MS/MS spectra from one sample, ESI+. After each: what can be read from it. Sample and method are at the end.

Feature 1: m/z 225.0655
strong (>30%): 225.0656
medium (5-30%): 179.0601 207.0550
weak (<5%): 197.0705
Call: Likely phenazine-1-carboxylic acid, O=C(O)c1cccc2nc3ccccc3nc12 (C13H8N2O2, [M+H]+). Class: Diazanaphthalenes. (p = 0.90). tR 3.4 min.
Annotated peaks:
225.0656 precursor
207.0550 C13H7N2O+ (H2O lost)
197.0705 C12H9N2O+ (CO lost)
179.0601 C12H7N2+ (CH2O2 lost)
Possible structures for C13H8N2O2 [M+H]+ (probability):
phenazine-1-carboxylic acid, O=C(O)c1cccc2nc3ccccc3nc12 0.90
other 0.10

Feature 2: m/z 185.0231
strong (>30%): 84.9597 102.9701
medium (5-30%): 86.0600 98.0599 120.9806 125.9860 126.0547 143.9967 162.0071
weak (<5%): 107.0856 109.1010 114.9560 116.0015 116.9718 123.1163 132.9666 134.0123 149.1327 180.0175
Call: Likely calcium adduct ion: CaC5H9N2O3+. (p = 0.93). tR 3.5 min.

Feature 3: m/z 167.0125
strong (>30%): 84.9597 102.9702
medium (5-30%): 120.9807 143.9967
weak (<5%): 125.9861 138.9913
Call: Likely inorganic or metal-containing ion. (p = 0.80). tR 3.5 min.

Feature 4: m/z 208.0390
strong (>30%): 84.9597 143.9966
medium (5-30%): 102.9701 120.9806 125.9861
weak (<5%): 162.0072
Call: Likely calcium adduct ion: CaC7H10N3O2+. (p = 0.80). tR 3.5 min.

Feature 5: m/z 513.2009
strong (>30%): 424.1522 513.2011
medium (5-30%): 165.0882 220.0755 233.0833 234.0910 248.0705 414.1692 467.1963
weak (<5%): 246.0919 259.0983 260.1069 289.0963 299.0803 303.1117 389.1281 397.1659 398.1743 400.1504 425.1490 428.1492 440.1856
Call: Ion formula probably C30H29N2O6+. This scan alone may not settle the call. tR 3.6 min.

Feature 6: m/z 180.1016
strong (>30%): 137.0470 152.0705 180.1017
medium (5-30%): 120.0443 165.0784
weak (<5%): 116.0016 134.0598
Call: Tentatively ethyl 4-(methylamino)benzoate, CCOC(=O)c1ccc(NC)cc1 (C10H13NO2, [M+H]+). Class: Benzene and substituted derivatives. (p = 0.54). tR 3.7 min.
Annotated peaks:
180.1017 precursor
165.0784 C9H11NO2+•
152.0705 C8H10NO2+ (C2H4 lost)
137.0470 C7H7NO2+•
120.0443 C7H6NO+ (C3H8O lost)
Possible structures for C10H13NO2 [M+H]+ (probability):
ethyl 4-(methylamino)benzoate, CCOC(=O)c1ccc(NC)cc1 0.54
other 0.46

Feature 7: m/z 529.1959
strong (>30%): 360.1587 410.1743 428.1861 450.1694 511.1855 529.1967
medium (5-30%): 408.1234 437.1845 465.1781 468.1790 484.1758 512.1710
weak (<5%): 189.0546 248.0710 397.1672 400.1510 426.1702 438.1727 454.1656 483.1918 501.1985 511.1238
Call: C30H29N2O7+; most likely C30H28N2O7 as [M+H]+. No structure assigned. (p = 0.72). tR 3.7 min.
Annotated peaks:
529.1967 precursor
512.1710 C30H26NO7+ (NH3 lost)
511.1855 C30H27N2O6+ (H2O lost)
484.1758 C29H26NO6+ (CH3NO lost)
483.1918 C29H27N2O5+ (CH2O2 lost)
468.1790 C29H26NO5+ (CH3NO2 lost)
465.1781 C26H27NO7+•
454.1656 C28H24NO5+ (C2H5NO2 lost)
450.1694 C29H24NO4+ (CH5NO3 lost)
437.1845 C28H25N2O3+ (C2H4O4 lost)
428.1861 C27H26NO4+ (C3H3NO3 lost)
426.1702 C27H24NO4+ (C3H5NO3 lost)
410.1743 C27H24NO3+ (C3H5NO4 lost)
408.1234 C26H18NO4+ (C4H11NO3 lost)
360.1587 C23H22NO3+ (C7H7NO4 lost)
248.0710 C16H10NO2+
189.0546 C11H9O3+

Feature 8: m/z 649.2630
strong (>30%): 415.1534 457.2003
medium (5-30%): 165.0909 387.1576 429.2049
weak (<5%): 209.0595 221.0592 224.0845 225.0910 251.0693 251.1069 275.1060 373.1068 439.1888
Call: Ion formula probably C36H41O11+. (p = 0.63). tR 3.8 min.
Annotated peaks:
457.2003 C29H29O5+ (C7H12O6 lost)
429.2049 C28H29O4+
415.1534 C26H23O5+
387.1576 C25H23O4+
221.0592 C15H9O2+
165.0909 C10H13O2+

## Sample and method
Organism or sample type: Homo sapiens
Mass spectrometer: Q Exactive
Study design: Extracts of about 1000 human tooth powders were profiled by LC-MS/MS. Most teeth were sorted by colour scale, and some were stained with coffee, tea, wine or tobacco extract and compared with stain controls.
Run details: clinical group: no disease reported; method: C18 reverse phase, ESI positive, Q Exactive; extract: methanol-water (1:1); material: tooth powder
Title: phase2 1000 teeth
Keywords: Teeth, Stains
